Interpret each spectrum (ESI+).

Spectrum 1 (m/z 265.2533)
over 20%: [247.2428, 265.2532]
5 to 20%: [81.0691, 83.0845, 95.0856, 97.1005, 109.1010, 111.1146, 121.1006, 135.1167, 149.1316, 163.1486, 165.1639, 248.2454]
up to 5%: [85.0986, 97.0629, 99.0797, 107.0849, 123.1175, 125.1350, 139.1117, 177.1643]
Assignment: The ion is C18H33O+. Observed at 6.3 min.
Annotated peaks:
- m/z 81.0691 C6H9+ (loss of C12H24O)
- m/z 83.0845 C6H11+ (loss of C12H22O)
- m/z 95.0856 C7H11+ (loss of C11H22O)
- m/z 97.1005 C7H13+ (loss of C11H20O)
- m/z 99.0797 C6H11O+ (loss of C12H22)
- m/z 107.0849 C8H11+ (loss of C10H22O)
- m/z 109.1010 C8H13+ (loss of C10H20O)
- m/z 121.1006 C9H13+ (loss of C9H20O)
- m/z 123.1175 C9H15+ (loss of C9H18O)
- m/z 135.1167 C10H15+ (loss of C8H18O)
- m/z 139.1117 C9H15O+ (loss of C9H18)
- m/z 149.1316 C11H17+ (loss of C7H16O)
- m/z 163.1486 C12H19+ (loss of C6H14O)
- m/z 165.1639 C12H21+ (loss of C6H12O)
- m/z 177.1643 C13H21+ (loss of C5H12O)
- m/z 265.2532 C18H33O+ precursor

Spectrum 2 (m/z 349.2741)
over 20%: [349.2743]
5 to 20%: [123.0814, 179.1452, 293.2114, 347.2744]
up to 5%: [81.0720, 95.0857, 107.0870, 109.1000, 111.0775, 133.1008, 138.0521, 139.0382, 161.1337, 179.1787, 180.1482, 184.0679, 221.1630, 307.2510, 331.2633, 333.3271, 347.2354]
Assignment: The ion is C22H37O3+. Observed at 6.4 min.

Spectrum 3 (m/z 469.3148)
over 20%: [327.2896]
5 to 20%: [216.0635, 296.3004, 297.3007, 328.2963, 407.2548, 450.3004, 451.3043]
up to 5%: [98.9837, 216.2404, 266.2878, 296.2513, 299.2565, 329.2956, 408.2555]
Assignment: Tentative composition C22H47NO7P+. The selected precursor is its M+1 isotope peak. Observed at 6.2 min.

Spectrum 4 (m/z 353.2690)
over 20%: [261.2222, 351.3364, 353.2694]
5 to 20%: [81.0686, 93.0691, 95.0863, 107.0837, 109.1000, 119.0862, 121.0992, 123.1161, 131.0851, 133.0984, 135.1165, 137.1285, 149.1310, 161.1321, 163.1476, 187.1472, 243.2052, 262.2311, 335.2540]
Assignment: The ion is C21H37O4+. Observed at 6.4 min.

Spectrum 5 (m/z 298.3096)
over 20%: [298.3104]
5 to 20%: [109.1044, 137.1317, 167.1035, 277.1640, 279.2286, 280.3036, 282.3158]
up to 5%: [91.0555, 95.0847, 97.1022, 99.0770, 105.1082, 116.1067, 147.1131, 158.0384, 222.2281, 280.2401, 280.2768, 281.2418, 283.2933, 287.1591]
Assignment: The ion is C19H40NO+. This scan alone may not settle the call. Observed at 6.2 min.

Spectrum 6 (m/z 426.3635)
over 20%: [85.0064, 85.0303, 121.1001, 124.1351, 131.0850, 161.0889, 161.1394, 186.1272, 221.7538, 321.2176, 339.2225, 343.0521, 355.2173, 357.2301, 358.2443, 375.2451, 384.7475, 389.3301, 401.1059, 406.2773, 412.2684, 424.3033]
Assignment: Low-mass fragments fit 161.1394 C6H17N4O+, 131.0850 C10H11+. Observed at 6.4 min.

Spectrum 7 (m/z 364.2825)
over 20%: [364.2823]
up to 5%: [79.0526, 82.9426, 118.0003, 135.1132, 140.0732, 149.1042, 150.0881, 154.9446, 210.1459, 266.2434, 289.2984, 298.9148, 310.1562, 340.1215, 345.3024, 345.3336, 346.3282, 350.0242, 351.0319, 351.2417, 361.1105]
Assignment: The ion is C20H39NNaO3+. Another ion of the same compound would help confirm this. Observed at 6.2 min.

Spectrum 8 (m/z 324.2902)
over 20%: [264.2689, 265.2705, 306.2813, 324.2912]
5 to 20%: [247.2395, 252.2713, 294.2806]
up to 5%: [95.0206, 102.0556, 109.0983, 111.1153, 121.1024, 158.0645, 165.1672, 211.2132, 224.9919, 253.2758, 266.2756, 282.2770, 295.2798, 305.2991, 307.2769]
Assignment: The ion is C20H38NO2+. This scan alone may not settle the call. Observed at 6.2 min.
Annotated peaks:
- m/z 102.0556 C4H8NO2+
- m/z 264.2689 C18H34N+ (loss of C2H4O2)
- m/z 324.2912 C20H38NO2+ precursor

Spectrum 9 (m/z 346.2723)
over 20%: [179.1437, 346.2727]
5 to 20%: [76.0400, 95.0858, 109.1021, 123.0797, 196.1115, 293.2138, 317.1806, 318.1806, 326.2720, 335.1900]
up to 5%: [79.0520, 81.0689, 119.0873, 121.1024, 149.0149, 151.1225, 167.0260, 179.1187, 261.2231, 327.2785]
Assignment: The ion is C20H37NNaO2+. Another ion of the same compound would help confirm this. Observed at 6.4 min.

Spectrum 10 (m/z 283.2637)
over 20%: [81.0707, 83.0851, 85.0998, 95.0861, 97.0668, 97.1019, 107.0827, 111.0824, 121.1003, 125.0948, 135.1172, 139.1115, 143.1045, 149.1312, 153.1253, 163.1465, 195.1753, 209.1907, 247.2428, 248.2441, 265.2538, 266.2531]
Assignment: The ion is C18H35O2+. This scan alone may not settle the call. Observed at 6.3 min.

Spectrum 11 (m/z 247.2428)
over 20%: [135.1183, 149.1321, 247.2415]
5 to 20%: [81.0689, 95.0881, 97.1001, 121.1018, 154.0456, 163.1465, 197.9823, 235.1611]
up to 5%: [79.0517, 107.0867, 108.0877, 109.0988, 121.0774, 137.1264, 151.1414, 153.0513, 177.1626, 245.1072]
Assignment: Tentative composition C18H31+. Observed at 6.4 min.

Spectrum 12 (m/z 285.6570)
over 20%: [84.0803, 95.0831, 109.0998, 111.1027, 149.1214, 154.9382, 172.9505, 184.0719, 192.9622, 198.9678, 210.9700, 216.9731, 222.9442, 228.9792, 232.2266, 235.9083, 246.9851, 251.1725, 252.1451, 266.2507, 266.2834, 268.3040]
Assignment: Low-mass fragments fit 84.0803 C5H10N+. Observed at 6.2 min.

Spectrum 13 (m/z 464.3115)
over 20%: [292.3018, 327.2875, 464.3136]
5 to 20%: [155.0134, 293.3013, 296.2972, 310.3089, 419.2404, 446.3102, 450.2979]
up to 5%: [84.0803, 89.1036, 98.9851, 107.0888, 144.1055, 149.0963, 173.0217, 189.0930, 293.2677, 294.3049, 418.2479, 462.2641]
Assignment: Low-mass fragments fit 149.0963 C10H13O+, 84.0803 C5H10N+. Observed at 6.3 min.

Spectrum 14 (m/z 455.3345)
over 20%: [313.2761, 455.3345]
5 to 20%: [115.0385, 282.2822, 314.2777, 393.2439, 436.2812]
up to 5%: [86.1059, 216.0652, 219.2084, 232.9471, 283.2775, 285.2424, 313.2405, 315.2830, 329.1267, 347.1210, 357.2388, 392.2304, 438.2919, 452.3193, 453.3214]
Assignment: Tentative composition C24H48NaO6+. This scan alone may not settle the call. Observed at 6.4 min.

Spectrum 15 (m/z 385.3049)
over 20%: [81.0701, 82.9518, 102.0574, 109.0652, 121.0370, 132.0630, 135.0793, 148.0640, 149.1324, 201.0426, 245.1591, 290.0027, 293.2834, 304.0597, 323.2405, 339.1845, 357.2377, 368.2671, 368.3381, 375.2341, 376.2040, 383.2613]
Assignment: Low-mass fragments fit 149.1324 C11H17+, 109.0652 C7H9O+, 81.0701 C6H9+. Observed at 6.4 min.

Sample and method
Species: Homo sapiens
Instrument: impact
Preparation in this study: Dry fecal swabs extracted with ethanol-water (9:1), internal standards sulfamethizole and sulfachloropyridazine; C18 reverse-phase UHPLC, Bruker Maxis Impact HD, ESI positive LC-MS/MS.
Extract: ethanol-water (9:1)
Clinical group: healthy
Time: day 12
Material: feces
Method: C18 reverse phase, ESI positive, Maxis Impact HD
Dataset: Malawi Legume Study
Tags: Stool, metabolomics
Accession: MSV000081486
